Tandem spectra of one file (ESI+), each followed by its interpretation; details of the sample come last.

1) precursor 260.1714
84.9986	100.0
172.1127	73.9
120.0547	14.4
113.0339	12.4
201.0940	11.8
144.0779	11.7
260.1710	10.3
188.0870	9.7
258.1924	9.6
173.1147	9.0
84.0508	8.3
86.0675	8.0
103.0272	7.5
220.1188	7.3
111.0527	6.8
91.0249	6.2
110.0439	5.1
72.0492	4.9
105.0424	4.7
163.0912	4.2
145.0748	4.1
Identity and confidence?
Fragments with one fitting formula: 113.0339 C4H5N2O2+. No formula scored well. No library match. Retention 2.6 min.

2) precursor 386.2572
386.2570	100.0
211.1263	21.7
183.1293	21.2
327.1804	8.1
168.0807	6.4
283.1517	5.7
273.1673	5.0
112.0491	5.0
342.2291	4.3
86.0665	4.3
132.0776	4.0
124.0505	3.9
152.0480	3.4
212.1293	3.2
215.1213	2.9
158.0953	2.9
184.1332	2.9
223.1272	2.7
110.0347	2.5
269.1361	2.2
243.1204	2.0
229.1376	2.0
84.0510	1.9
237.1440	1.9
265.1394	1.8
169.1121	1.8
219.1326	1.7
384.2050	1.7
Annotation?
Fragments with one fitting formula: 124.0505 C5H6N3O+, 110.0347 C4H4N3O+. No formula scored well. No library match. Retention 2.7 min.

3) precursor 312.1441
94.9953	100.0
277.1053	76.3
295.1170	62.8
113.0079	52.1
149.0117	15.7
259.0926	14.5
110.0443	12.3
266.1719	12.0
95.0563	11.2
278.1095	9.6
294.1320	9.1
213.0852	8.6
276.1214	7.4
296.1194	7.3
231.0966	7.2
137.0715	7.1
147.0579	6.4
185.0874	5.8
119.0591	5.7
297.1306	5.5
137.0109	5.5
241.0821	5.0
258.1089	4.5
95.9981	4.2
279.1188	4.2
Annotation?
Neutral losses: NH3 to 295.1170, H2O + NH3 to 277.1053. No formula scored well. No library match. Retention 2.6 min.

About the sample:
Sample origin: Collybia cirrhata
Instrument: impact HD
Study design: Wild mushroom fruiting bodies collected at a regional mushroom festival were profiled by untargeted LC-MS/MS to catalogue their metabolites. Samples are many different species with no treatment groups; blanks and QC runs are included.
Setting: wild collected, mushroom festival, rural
Material: mushroom fruiting body tissue
Extract: methanol
Data set: Mount Pisgah Mushrooms 2019 Samples
Repository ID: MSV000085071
